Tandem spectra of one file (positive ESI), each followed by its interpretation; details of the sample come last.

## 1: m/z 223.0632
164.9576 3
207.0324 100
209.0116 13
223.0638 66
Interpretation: Reads as siloxane background ion. Confidence 0.95. tR 316 s.

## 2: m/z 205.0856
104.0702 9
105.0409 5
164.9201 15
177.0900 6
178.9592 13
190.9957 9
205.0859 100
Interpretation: Tentative composition C12H13O3+. This scan alone may not settle the call. tR 317 s.

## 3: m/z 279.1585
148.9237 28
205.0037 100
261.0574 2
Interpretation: Ion formula C16H23O4+; adduct and structure open. This scan alone may not settle the call. Some main peaks are unassigned, so the spectrum may be mixed. tR 321 s.

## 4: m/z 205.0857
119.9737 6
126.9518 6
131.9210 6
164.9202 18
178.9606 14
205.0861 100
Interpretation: Reads as inorganic or metal-containing ion. This scan alone may not settle the call. Confidence 0.75. tR 348 s.

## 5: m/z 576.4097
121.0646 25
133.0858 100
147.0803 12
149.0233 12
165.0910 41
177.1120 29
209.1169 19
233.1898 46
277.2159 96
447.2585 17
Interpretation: [M+NH4]+ of C30H54O9; best candidate, uncertain: Anapoe-X-114, CC(C)(C)CC(C)(C)c1ccc(OCCOCCOCCOCCOCCOCCOCCOCCO)cc1. Likely class: Benzene and substituted derivatives. Confidence 0.61. tR 349 s.
Candidates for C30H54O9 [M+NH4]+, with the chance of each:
Anapoe-X-114, CC(C)(C)CC(C)(C)c1ccc(OCCOCCOCCOCCOCCOCCOCCOCCO)cc1 (0.61)
something else (0.39)
Annotated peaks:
447.2585 C22H39O9+
277.2159 C18H29O2+
233.1898 C16H25O+
209.1169 C12H17O3+
177.1120 C8H17O4+
165.0910 C10H13O2+
149.0233 C8H5O3+
147.0803 C10H11O+
133.0858 C6H13O3+
121.0646 C8H9O+

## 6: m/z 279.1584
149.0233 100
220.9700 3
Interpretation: Ion C16H23O4+, likely [M+H]+ of C16H22O4; structure open. Likely class: Benzene and substituted derivatives. Confidence 0.96. tR 352 s.
Candidates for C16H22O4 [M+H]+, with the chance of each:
Dibutyl phthalate, CCCCOC(=O)c1ccccc1C(=O)OCCCC (0.30)
Diisobutyl phthalate, CC(C)COC(=O)c1ccccc1C(=O)OCC(C)C (0.11)
MEHP, CCCCC(CC)COC(=O)c1ccccc1C(=O)O (0.08)
Octyl hydrogen phthalate, CCCCCCCCOC(=O)c1ccccc1C(=O)O (0.05)
something else (0.46)
Annotated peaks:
149.0233 C8H5O3+

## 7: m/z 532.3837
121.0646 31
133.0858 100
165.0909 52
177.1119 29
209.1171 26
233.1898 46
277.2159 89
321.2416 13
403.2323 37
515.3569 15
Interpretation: [M+NH4]+ of C28H50O8, probably CC(C)(C)CC(C)(C)c1ccc(OCCOCCOCCOCCOCCOCCOCCO)cc1. Likely class: Benzene and substituted derivatives. Confidence 0.74. tR 357 s.
Candidates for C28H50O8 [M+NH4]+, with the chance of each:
CC(C)(C)CC(C)(C)c1ccc(OCCOCCOCCOCCOCCOCCOCCO)cc1 (0.74)
something else (0.26)
Annotated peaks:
515.3569 C28H51O8+ (loss of NH3)
403.2323 C20H35O8+ from *c1ccc(OCCOCCOCCOCCOCCOCCOCCO)cc1
277.2159 C18H29O2+ from *CCOCCOc1ccc(C(C)(C)CC(C)(C)C)cc1
233.1898 C16H25O+ from *CCOc1ccc(C(C)(C)CC(C)(C)C)cc1
209.1171 C12H17O3+
165.0909 C10H13O2+
121.0646 C8H9O+

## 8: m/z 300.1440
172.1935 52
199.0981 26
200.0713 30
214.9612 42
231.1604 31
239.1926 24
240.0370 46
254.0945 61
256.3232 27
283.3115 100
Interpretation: No confident match or formula. tR 359 s.

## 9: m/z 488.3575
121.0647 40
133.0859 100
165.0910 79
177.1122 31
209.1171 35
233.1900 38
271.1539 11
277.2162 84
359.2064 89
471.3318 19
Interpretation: [M+NH4]+ of C26H46O7, probably CC(C)(C)CC(C)(C)c1ccc(OCCOCCOCCOCCOCCOCCO)cc1. Likely class: Benzene and substituted derivatives. Confidence 0.73. tR 363 s.
Candidates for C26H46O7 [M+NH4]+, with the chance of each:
CC(C)(C)CC(C)(C)c1ccc(OCCOCCOCCOCCOCCOCCO)cc1 (0.73)
something else (0.27)
Annotated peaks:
471.3318 C26H47O7+ (loss of NH3)
359.2064 C18H31O7+ from *c1ccc(OCCOCCOCCOCCOCCOCCO)cc1
271.1539 C14H23O5+
233.1900 C16H25O+ from *CCOc1ccc(C(C)(C)CC(C)(C)C)cc1
209.1171 C12H17O3+
165.0910 C10H13O2+
121.0647 C8H9O+

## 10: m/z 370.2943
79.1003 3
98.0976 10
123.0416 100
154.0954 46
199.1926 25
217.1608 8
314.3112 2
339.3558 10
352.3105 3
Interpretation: Ion formula C21H40NO4+; adduct and structure open. This scan alone may not settle the call. Some main peaks are unassigned, so the spectrum may be mixed. tR 367 s.

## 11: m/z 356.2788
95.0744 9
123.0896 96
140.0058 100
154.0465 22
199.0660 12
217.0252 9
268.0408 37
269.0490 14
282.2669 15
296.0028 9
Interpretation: Tentative composition C20H38NO4+. This scan alone may not settle the call. Some main peaks are unassigned, so the spectrum may be mixed. tR 368 s.

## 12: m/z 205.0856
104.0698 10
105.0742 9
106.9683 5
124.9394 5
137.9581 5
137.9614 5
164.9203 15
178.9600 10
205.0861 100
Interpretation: Ion formula C12H13O3+; adduct and structure open. This scan alone may not settle the call. tR 369 s.

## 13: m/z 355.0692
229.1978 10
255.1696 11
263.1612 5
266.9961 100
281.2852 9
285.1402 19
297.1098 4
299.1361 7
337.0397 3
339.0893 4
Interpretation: Reads as siloxane background ion. This scan alone may not settle the call. Confidence 0.93. tR 387 s.

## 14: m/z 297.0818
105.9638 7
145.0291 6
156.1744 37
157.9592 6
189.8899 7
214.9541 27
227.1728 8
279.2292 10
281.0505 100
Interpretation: Reads as siloxane background ion. Confidence 0.95. tR 387 s.

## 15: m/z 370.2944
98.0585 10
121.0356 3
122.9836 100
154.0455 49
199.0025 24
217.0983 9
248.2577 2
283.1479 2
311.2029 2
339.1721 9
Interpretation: Tentative composition C21H40NO4+. This scan alone may not settle the call. Some main peaks are unassigned, so the spectrum may be mixed. tR 396 s.

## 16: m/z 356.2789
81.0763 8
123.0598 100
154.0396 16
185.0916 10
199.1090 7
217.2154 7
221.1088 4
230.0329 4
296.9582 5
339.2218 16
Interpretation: Tentative composition C20H38NO4+. This scan alone may not settle the call. Some main peaks are unassigned, so the spectrum may be mixed. tR 397 s.

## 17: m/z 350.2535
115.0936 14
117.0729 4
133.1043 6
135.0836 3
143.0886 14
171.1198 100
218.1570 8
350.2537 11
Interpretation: Candidate ion formulas, none certain: C18H40NOS2+ (score 0.13, explains 82%). tR 398 s.

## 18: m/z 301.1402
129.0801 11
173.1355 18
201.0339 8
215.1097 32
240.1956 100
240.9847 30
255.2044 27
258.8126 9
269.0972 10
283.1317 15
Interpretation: Tentative composition C16H22NaO4+. This scan alone may not settle the call. tR 419 s.

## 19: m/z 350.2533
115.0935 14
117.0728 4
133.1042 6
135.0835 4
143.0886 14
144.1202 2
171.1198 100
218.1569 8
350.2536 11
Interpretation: Candidate ion formulas, none certain: C18H40NOS2+ (score 0.11, explains 82%). tR 426 s.

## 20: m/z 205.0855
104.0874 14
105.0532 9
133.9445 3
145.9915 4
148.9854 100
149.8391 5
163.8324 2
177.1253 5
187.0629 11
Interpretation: Tentative composition C12H13O3+. This scan alone may not settle the call. Some main peaks are unassigned, so the spectrum may be mixed. tR 433 s.

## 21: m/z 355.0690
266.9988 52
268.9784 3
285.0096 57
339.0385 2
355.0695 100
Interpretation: Reads as siloxane background ion. Confidence 0.95. tR 438 s.

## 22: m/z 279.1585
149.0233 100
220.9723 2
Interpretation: Ion C16H23O4+, likely [M+H]+ of C16H22O4; structure open. Likely class: Benzene and substituted derivatives. Confidence 0.88. tR 440 s.
Candidates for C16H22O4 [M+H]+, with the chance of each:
Diisobutyl phthalate, CC(C)COC(=O)c1ccccc1C(=O)OCC(C)C (0.22)
Octyl hydrogen phthalate, CCCCCCCCOC(=O)c1ccccc1C(=O)O (0.07)
Dibutyl phthalate, CCCCOC(=O)c1ccccc1C(=O)OCCCC (0.06)
something else (0.65)
Annotated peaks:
149.0233 C8H5O3+

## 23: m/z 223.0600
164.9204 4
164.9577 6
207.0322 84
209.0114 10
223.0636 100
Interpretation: Reads as siloxane background ion. Confidence 0.95. tR 450 s.

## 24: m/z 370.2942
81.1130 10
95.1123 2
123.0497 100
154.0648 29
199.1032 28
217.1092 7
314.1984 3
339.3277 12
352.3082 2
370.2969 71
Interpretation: Tentative composition C21H40NO4+. This scan alone may not settle the call. Some main peaks are unassigned, so the spectrum may be mixed. tR 458 s.

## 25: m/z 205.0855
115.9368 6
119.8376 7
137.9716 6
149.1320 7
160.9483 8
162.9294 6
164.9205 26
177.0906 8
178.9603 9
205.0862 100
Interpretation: Tentative composition C12H13O3+. This scan alone may not settle the call. tR 458 s.

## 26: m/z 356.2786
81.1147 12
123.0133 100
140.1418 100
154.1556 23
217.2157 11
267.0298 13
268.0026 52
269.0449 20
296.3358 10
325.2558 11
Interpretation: Tentative composition C20H38NO4+. Some main peaks are unassigned, so the spectrum may be mixed. tR 460 s.

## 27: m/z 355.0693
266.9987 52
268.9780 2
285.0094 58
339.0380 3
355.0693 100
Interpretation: Reads as siloxane background ion. Confidence 0.95. tR 469 s.

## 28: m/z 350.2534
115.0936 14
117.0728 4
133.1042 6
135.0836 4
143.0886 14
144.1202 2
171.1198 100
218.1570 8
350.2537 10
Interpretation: Candidate ion formulas, none certain: C18H40NOS2+ (score 0.08, explains 81%). tR 475 s.

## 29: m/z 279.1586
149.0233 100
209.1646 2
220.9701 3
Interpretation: Ion C16H23O4+, likely [M+H]+ of C16H22O4; structure open. Likely class: Benzene and substituted derivatives. Confidence 0.89. tR 484 s.
Candidates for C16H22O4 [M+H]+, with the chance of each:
Octyl hydrogen phthalate, CCCCCCCCOC(=O)c1ccccc1C(=O)O (0.18)
Diisobutyl phthalate, CC(C)COC(=O)c1ccccc1C(=O)OCC(C)C (0.07)
Dibutyl phthalate, CCCCOC(=O)c1ccccc1C(=O)OCCCC (0.06)
2-Methyl butyl propyl phthalate, CCCOC(=O)c1ccccc1C(=O)OCC(C)CC (0.03)
something else (0.66)
Annotated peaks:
149.0233 C8H5O3+

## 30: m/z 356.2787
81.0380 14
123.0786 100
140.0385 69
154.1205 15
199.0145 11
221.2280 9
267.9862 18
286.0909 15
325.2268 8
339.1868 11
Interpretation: Tentative composition C20H38NO4+. Some main peaks are unassigned, so the spectrum may be mixed. tR 493 s.

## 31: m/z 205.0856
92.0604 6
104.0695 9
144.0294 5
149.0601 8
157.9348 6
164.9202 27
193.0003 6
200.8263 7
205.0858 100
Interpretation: Tentative composition C12H13O3+. This scan alone may not settle the call. tR 493 s.

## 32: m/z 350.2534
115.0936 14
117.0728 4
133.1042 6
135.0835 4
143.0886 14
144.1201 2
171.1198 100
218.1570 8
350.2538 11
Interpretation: Candidate ion formulas, none certain: C18H40NOS2+ (score 0.08, explains 81%). tR 498 s.

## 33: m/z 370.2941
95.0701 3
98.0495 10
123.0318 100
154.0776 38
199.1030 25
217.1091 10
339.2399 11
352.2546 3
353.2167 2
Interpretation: Tentative composition C21H40NO4+. This scan alone may not settle the call. Confidence 0.78. tR 502 s.
Annotated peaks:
154.0776 C12H10+•
123.0318 C6H5NO2+•

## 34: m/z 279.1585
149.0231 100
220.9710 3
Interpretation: Ion C16H23O4+, likely [M+H]+ of C16H22O4; structure open. Likely class: Benzene and substituted derivatives. Confidence 0.96. tR 507 s.
Candidates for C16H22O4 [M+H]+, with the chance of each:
Dibutyl phthalate, CCCCOC(=O)c1ccccc1C(=O)OCCCC (0.30)
Diisobutyl phthalate, CC(C)COC(=O)c1ccccc1C(=O)OCC(C)C (0.11)
MEHP, CCCCC(CC)COC(=O)c1ccccc1C(=O)O (0.08)
Octyl hydrogen phthalate, CCCCCCCCOC(=O)c1ccccc1C(=O)O (0.05)
something else (0.46)
Annotated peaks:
149.0231 C8H5O3+

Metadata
Mass spectrometer: LTQ Velos ETD
Study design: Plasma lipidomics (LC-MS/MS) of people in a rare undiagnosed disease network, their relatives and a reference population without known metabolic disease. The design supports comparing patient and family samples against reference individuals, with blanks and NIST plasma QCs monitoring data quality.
Run type: blank
Method: LC-MS/MS lipidomics positive mode
Data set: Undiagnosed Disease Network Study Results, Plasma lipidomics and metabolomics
